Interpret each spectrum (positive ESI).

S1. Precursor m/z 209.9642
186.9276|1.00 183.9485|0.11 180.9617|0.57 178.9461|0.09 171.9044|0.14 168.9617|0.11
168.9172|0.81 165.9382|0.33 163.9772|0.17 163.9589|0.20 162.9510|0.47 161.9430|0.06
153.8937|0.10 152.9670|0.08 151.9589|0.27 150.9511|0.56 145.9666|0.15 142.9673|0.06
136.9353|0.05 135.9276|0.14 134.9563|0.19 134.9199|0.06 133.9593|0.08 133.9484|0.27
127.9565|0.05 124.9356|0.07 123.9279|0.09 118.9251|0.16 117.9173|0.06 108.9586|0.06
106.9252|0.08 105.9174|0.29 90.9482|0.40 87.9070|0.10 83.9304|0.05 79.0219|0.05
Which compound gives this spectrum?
Likely inorganic or metal-containing ion. (p = 0.80). RT 1.4 min.

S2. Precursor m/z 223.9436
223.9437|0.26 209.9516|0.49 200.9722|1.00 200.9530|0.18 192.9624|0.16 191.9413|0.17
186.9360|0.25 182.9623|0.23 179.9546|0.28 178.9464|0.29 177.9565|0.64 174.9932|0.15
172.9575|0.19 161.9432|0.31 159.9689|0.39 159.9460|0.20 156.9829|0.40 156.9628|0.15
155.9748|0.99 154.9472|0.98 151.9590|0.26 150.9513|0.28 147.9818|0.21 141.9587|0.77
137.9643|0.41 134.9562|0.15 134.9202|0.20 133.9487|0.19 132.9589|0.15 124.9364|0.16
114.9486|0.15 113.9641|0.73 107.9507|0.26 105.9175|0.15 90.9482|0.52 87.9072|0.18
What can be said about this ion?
Likely inorganic or metal-containing ion. (p = 0.80). RT 1.5 min.

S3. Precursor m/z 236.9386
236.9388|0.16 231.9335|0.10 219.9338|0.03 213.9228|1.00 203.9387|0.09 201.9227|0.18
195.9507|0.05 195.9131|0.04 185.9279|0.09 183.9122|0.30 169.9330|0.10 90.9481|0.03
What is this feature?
Likely inorganic or metal-containing ion. (p = 0.80). RT 1.8 min.

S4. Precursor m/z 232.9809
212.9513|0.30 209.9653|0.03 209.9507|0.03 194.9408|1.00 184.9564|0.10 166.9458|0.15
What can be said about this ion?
Likely inorganic or metal-containing ion. (p = 0.80). RT 1.8 min.

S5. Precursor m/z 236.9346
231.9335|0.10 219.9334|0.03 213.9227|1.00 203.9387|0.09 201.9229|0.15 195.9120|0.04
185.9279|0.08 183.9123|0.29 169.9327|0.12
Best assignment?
Likely inorganic or metal-containing ion. (p = 0.80). RT 2.1 min.

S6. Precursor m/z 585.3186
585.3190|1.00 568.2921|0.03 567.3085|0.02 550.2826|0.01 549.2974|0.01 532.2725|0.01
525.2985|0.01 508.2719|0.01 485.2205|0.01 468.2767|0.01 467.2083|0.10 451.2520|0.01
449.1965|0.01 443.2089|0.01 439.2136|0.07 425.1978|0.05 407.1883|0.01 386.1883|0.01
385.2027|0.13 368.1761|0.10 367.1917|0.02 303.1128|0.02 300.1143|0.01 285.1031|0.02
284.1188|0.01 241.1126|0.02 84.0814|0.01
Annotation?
Neutral losses: NH3 to 568.2921, H2O to 567.3085. Fragments with one fitting formula: 84.0814 C5H10N+. RT 2.6 min.

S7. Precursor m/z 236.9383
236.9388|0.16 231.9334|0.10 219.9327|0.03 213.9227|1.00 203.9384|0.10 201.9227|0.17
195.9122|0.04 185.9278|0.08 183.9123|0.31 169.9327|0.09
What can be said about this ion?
Likely inorganic or metal-containing ion. (p = 0.80). RT 2.6 min.

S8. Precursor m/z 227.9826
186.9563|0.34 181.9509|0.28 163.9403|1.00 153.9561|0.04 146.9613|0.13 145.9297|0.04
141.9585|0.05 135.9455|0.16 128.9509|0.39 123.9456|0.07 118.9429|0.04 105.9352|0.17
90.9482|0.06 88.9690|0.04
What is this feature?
Likely inorganic or metal-containing ion. (p = 0.80). RT 2.9 min.

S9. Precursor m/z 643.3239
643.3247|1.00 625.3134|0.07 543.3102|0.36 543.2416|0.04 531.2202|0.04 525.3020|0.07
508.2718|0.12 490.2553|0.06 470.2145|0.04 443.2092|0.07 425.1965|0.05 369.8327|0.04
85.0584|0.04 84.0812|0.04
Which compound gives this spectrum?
Neutral losses: H2O to 625.3134. Fragments with one fitting formula: 84.0812 C5H10N+. RT 3.0 min.

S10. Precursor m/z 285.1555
285.1557|1.00 [precursor] 280.2778|0.03 268.1508|0.04 261.8918|0.08 243.8859|0.04 243.8524|0.08
243.0287|0.03 233.8989|0.06 220.9049|0.04 210.1232|0.13 [C10H16N3O2+] 209.1393|0.03 [C10H17N4O+] 208.1082|0.15 [C10H14N3O2+]
207.1245|0.08 [C10H15N4O+] 192.1129|0.07 [C10H14N3O+] 191.1302|0.04 [C10H15N4+] 182.0911|0.02 171.8647|0.03 150.0792|0.03 [C8H10N2O+•]
99.8925|0.03 86.0606|0.03 [C4H8NO+] 85.0934|0.03 84.0812|0.03 [C5H10N+]
What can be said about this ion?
Best ion formula, uncertain: C12H21N4O4+. This scan alone may not settle the call. (p = 0.68). RT 3.0 min.

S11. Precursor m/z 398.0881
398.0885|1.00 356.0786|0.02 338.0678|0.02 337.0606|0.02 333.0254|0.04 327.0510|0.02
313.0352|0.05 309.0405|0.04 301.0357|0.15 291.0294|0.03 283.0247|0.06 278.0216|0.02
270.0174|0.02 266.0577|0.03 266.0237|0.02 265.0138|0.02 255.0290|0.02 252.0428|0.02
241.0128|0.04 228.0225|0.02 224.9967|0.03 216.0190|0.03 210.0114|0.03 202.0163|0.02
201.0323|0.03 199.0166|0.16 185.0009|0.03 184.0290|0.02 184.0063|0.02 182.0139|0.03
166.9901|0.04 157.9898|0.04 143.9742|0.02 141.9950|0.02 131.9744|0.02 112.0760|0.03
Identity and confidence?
Neutral losses: C2H2O to 356.0786, C2H4O2 to 338.0678. Fragments with one fitting formula: 112.0760 C6H10NO+. RT 3.1 min.

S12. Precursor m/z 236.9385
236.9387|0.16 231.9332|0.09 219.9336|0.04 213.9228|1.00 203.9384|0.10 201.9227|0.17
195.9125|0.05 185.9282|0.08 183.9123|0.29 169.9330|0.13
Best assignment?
Likely inorganic or metal-containing ion. (p = 0.80). RT 3.3 min.

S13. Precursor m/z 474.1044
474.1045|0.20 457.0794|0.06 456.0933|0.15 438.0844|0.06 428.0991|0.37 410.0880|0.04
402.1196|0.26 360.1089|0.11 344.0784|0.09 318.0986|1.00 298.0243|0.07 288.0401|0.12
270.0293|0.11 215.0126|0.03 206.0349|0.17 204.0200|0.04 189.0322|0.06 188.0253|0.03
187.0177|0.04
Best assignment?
Likely metal adduct ion. (p = 0.58). RT 3.5 min.

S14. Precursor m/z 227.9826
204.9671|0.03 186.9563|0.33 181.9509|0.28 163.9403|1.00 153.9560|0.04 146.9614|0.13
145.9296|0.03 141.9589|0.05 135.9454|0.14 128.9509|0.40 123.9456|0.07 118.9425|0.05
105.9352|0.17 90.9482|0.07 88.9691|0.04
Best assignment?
Likely inorganic or metal-containing ion. (p = 0.80). RT 3.6 min.

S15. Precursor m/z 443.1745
443.1750|0.33 [precursor] 311.0848|1.00 293.0756|0.05 [C11H14N2NaO6+] 269.0743|0.08 265.0794|0.16 [C10H14N2NaO5+] 239.1003|0.27 [C9H16N2NaO4+]
197.0902|0.03 155.0792|0.21 [C5H12N2NaO2+]
Which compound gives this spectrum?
Likely Schizokinen, CC(=O)N(O)CCCNC(=O)CC(O)(CC(=O)NCCCN(O)C(C)=O)C(=O)O (C16H28N4O9, [M+Na]+). Likely class: Fatty Acyls. (p = 0.72). RT 3.6 min.
Structure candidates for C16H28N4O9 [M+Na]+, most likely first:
  72% Schizokinen, CC(=O)N(O)CCCNC(=O)CC(O)(CC(=O)NCCCN(O)C(C)=O)C(=O)O
  6% CC(CCN(O)C=O)NC(=O)CC(O)(CC(=O)NC(C)CCN(O)C=O)C(=O)O
  22% something else

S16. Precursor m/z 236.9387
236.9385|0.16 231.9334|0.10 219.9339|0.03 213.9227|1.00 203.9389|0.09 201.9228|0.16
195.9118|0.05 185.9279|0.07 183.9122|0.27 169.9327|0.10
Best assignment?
Likely inorganic or metal-containing ion. (p = 0.80). RT 4.0 min.

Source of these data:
Mass spectrometer: Q Exactive
Run type: standard
Material: siderophore standard mixture
Dose: 100 uM iron
Title: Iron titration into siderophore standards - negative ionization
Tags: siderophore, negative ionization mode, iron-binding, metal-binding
